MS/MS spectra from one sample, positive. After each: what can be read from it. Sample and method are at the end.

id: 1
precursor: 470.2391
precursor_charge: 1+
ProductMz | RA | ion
81.0701 | 47 | C6H9+
93.0700 | 45 | C7H9+
95.0493 | 49 | C6H7O+
95.0856 | 50 | C7H11+
107.0856 | 58 | C8H11+
109.0650 | 55 | C7H9O+
119.0856 | 51 | C9H11+
121.1013 | 44 | C9H13+
123.0805 | 54 | C8H11O+
127.0755 | 52 | C7H11O2+
133.1013 | 47 | C10H13+
135.0806 | 43 | C9H11O+
145.1013 | 43 | C11H13+
161.0963 | 42 | C11H13O+
283.1330 | 42 | 
311.1646 | 49 | C20H23O3+
329.1754 | 48 | C20H25O4+
339.1591 | 51 | C21H23O4+
343.1544 | 44 | C20H23O5+
357.1328 | 46 | C20H21O6+
357.1705 | 60 | C21H25O5+
371.1862 | 58 | C22H27O5+ (CH9NO4 lost)
375.1432 | 48 | C20H23O7+ (C3H13NO2 lost)
375.1813 | 54 | C21H27O6+ (C2H9NO3 lost)
385.1657 | 51 | C22H25O6+ (CH11NO3 lost)
389.1591 | 60 | C21H25O7+ (C2H11NO2 lost)
389.1968 | 63 | C22H29O6+ (CH7NO3 lost)
399.1784 | 49 | 
403.1765 | 58 | C22H27O7+ (CH9NO2 lost)
407.1631 | 49 | 
417.1915 | 100 | C23H29O7+ (2 H2O + NH3 lost)
421.1480 | 42 | 
421.1973 | 43 | 
435.1620 | 85 | 
435.2123 | 100 | 
453.1737 | 45 | 
END
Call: Ion C23H36NO9+, likely [M+NH4]+ of C23H32O9; structure open. Confidence 0.98. Retention 6.8 min.

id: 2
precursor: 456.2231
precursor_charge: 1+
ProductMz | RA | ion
83.0494 | 30 | C5H7O+
93.0700 | 34 | C7H9+
95.0493 | 34 | C6H7O+
95.0857 | 33 | C7H11+
107.0857 | 38 | C8H11+
109.0649 | 36 | C7H9O+
109.1013 | 30 | C8H13+
119.0856 | 34 | C9H11+
121.1013 | 29 | C9H13+
123.0805 | 31 | C8H11O+
133.1014 | 34 | C10H13+
135.0806 | 35 | C9H11O+
149.0965 | 29 | C10H13O+
161.0964 | 30 | C11H13O+
203.1070 | 29 | C13H15O2+
297.1488 | 33 | C19H21O3+
301.1439 | 32 | 
315.1596 | 37 | C19H23O4+
325.1436 | 28 | C20H21O4+
329.1387 | 33 | C19H21O5+
329.1753 | 35 | C20H25O4+
343.1545 | 52 | C20H23O5+
347.1493 | 28 | C19H23O6+
357.1700 | 38 | C21H25O5+ (CH9NO4 lost)
361.1653 | 59 | C20H25O6+ (C2H9NO3 lost)
371.1487 | 34 | C21H23O6+ (CH11NO3 lost)
375.1810 | 63 | C21H27O6+ (CH7NO3 lost)
379.1765 | 38 | C20H27O7+ (C2H7NO2 lost)
385.1641 | 30 | C22H25O6+ (H9NO3 lost)
389.1598 | 54 | C21H25O7+ (CH9NO2 lost)
393.1922 | 38 | C21H29O7+ (CH5NO2 lost)
403.1745 | 66 | C22H27O7+ (2 H2O + NH3 lost)
403.2143 | 42 | 
407.1719 | 44 | 
421.1847 | 100 | 
439.1991 | 48 | 
END
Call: Ion C22H34NO9+, likely [M+NH4]+ of C22H30O9; structure open. Confidence 0.96. Retention 7.0 min.

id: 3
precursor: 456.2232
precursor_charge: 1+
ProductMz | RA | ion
93.0700 | 39 | C7H9+
95.0492 | 33 | C6H7O+
107.0856 | 32 | C8H11+
109.0650 | 32 | C7H9O+
119.0856 | 28 | C9H11+
121.0649 | 28 | C8H9O+
121.1013 | 26 | C9H13+
123.0806 | 27 | C8H11O+
133.1013 | 28 | C10H13+
135.0807 | 28 | C9H11O+
145.1013 | 27 | C11H13+
161.0964 | 30 | C11H13O+
241.1232 | 27 | C16H17O2+
255.1393 | 28 | 
265.1041 | 26 | 
283.1344 | 28 | 
297.1497 | 31 | C19H21O3+
301.1449 | 30 | 
315.1606 | 35 | 
325.1449 | 29 | 
329.1396 | 34 | C19H21O5+
329.1765 | 29 | 
343.1554 | 52 | 
357.1710 | 40 | C21H25O5+ (CH9NO4 lost)
361.1665 | 53 | 
371.1503 | 29 | C21H23O6+ (CH11NO3 lost)
375.1820 | 60 | 
379.1771 | 29 | 
385.1649 | 28 | C22H25O6+ (H9NO3 lost)
389.1608 | 43 | C21H25O7+ (CH9NO2 lost)
393.1929 | 39 | 
403.1762 | 65 | C22H27O7+ (2 H2O + NH3 lost)
403.2153 | 38 | 
407.1723 | 35 | 
421.1876 | 100 | 
439.2009 | 43 | 
END
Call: Ion C22H34NO9+, likely [M+NH4]+ of C22H30O9; structure open. Confidence 0.97. Retention 6.8 min.

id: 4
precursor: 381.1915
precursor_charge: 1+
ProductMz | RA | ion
81.0702 | 55 | C6H9+
93.0700 | 63 | C7H9+
95.0493 | 62 | C6H7O+
95.0856 | 60 | C7H11+
105.0700 | 54 | C8H9+
107.0856 | 70 | C8H11+
109.0650 | 66 | C7H9O+
119.0856 | 76 | C9H11+
121.1012 | 62 | C9H13+
123.0806 | 60 | C8H11O+
131.0857 | 53 | C10H11+
133.1013 | 62 | C10H13+
135.0806 | 57 | C9H11O+
145.1013 | 65 | C11H13+
147.0807 | 56 | C10H11O+
157.1013 | 62 | C12H13+
159.1172 | 63 | C12H15+
161.0963 | 56 | C11H13O+
171.1169 | 61 | C13H15+
173.0962 | 62 | C12H13O+
187.1118 | 54 | C13H15O+
215.1072 | 61 | C14H15O2+
229.1228 | 61 | C15H17O2+
243.1384 | 69 | C16H19O2+
257.1538 | 74 | C17H21O2+
271.1333 | 55 | C17H19O3+
285.1489 | 79 | C18H21O3+ (C2H8O4 lost)
299.1646 | 66 | C19H23O3+ (CH6O4 lost)
303.1596 | 81 | C18H23O4+ (C2H6O3 lost)
317.1755 | 86 | C19H25O4+ (CH2O2 + H2O lost)
331.1546 | 59 | C19H23O5+ (CH6O2 lost)
345.1703 | 93 | C20H25O5+ (2 H2O lost)
346.1733 | 100 | 
363.1813 | 95 | C20H27O6+ (H2O lost)
364.1831 | 95 | 
381.1930 | 55 | C20H29O7+ (precursor)
END
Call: Ion C20H29O7+, likely [M+H]+ of C20H28O7; structure open. Confidence 0.95. Retention 6.8 min.

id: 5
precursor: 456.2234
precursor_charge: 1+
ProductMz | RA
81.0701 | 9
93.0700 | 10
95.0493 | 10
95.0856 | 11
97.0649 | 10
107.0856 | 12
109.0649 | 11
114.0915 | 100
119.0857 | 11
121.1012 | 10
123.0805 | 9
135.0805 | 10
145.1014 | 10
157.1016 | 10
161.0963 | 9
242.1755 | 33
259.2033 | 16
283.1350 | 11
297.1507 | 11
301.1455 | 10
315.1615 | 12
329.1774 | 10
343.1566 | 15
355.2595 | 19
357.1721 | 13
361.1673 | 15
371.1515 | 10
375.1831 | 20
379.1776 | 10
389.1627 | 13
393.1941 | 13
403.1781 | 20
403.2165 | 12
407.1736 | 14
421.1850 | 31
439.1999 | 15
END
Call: Ion formula C22H34NO9+; adduct and structure open. This scan alone may not settle the call. Retention 6.9 min.

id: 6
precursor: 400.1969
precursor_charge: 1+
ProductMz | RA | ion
107.0856 | 21 | C8H11+
119.0857 | 19 | C9H11+
204.1749 | 48 | C14H22N+
213.1278 | 19 | C15H17O+
217.1226 | 23 | C14H17O2+
227.1077 | 22 | 
231.1381 | 24 | C15H19O2+
241.1228 | 22 | C16H17O2+
245.1169 | 27 | 
245.1533 | 19 | C16H21O2+
259.1327 | 38 | C16H19O3+
273.1117 | 24 | C16H17O4+
273.1480 | 28 | C17H21O3+
277.1431 | 23 | C16H21O4+
287.1274 | 43 | C17H19O4+
287.1635 | 22 | C18H23O3+
291.1223 | 20 | C16H19O5+
291.1585 | 25 | C17H23O4+
301.1429 | 33 | C18H21O4+ (CH9NO4 lost)
301.1795 | 24 | 
305.1378 | 53 | C17H21O5+ (C2H9NO3 lost)
315.1222 | 23 | C18H19O5+ (CH11NO3 lost)
315.1588 | 19 | 
319.1536 | 61 | C18H23O5+ (CH7NO3 lost)
319.1902 | 27 | 
323.1485 | 27 | C17H23O6+ (C2H7NO2 lost)
329.1743 | 23 | 
333.1327 | 46 | C18H21O6+ (CH9NO2 lost)
333.1700 | 21 | 
337.1641 | 47 | C18H25O6+ (CH5NO2 lost)
347.1479 | 50 | 
347.1853 | 46 | 
351.1434 | 49 | C18H23O7+ (CH7NO lost)
365.1586 | 100 | 
365.1967 | 40 | 
383.1691 | 49 | 
END
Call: Ion formula C19H30NO8+; adduct and structure open. Confidence 1.00. Retention 6.8 min.

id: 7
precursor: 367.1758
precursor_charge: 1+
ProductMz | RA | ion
81.0701 | 77 | C6H9+
93.0700 | 75 | C7H9+
95.0493 | 69 | C6H7O+
95.0857 | 72 | C7H11+
105.0700 | 66 | C8H9+
107.0856 | 90 | C8H11+
109.0649 | 85 | C7H9O+
119.0857 | 87 | C9H11+
121.1013 | 69 | C9H13+
123.0805 | 69 | C8H11O+
133.1012 | 71 | C10H13+
135.0806 | 71 | C9H11O+
145.1013 | 72 | C11H13+
157.1013 | 63 | C12H13+
159.1171 | 79 | C12H15+
161.0963 | 75 | C11H13O+
173.0963 | 65 | C12H13O+
173.1326 | 100 | C13H17+
187.1120 | 72 | C13H15O+
201.1278 | 63 | C14H17O+
229.1227 | 79 | C15H17O2+
243.1384 | 91 | C16H19O2+
257.1540 | 65 | C17H21O2+
260.2009 | 90 | 
271.1333 | 79 | C17H19O3+ (C2H8O4 lost)
289.1440 | 82 | C17H21O4+ (C2H6O3 lost)
303.1595 | 84 | C18H23O4+ (CH2O2 + H2O lost)
317.1389 | 64 | C18H21O5+ (CH6O2 lost)
331.1541 | 74 | C19H23O5+ (2 H2O lost)
331.1912 | 81 | 
332.1569 | 98 | 
332.1917 | 65 | 
349.1647 | 90 | C19H25O6+ (H2O lost)
349.2018 | 72 | 
350.1669 | 92 | 
350.1997 | 97 | 
END
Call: Ion C19H27O7+, likely [M+H]+ of C19H26O7; structure open. Confidence 0.83. Retention 7.1 min.

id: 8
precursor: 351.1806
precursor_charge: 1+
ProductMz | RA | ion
81.0701 | 44 | C6H9+
93.0700 | 46 | C7H9+
95.0492 | 42 | C6H7O+
105.0700 | 43 | C8H9+
107.0856 | 57 | C8H11+
109.0649 | 55 | C7H9O+
119.0856 | 56 | C9H11+
121.1013 | 58 | C9H13+
123.0806 | 48 | C8H11O+
133.1013 | 52 | C10H13+
135.0805 | 44 | C9H11O+
145.1014 | 52 | C11H13+
149.0964 | 41 | C10H13O+
157.1014 | 53 | C12H13+
159.1171 | 52 | C12H15+
161.0963 | 42 | C11H13O+
171.1169 | 48 | C13H15+
173.0964 | 41 | C12H13O+
185.1326 | 45 | C14H17+
199.1120 | 44 | C14H15O+
203.1068 | 42 | C13H15O2+
213.1276 | 43 | C15H17O+
227.1431 | 44 | C16H19O+
231.1380 | 44 | C15H19O2+
245.1549 | 43 | 
255.1391 | 43 | C17H19O2+ (C2H8O4 lost)
259.1341 | 43 | C16H19O3+ (C3H8O3 lost)
269.1549 | 44 | 
273.1499 | 50 | 
287.1653 | 69 | C18H23O3+ (CH2O2 + H2O lost)
305.1759 | 42 | C18H25O4+ (CH2O2 lost)
315.1601 | 66 | C19H23O4+ (2 H2O lost)
315.1969 | 45 | 
333.1710 | 100 | 
333.2077 | 44 | 
351.1820 | 71 | C19H27O6+ (precursor)
END
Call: Ion C19H27O6+, likely [M+H]+ of C19H26O6; structure open. Confidence 0.94. Retention 6.9 min.

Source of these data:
Source given for the study: environmental samples
Mass spectrometer: Q Exactive
Study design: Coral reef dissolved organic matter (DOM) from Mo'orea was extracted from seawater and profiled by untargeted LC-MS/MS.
Material: seawater DOM (PPL extract)
Method: Q Exactive LC-MS/MS, PPL extract
Setting: coral reef, Mo'orea
Dataset: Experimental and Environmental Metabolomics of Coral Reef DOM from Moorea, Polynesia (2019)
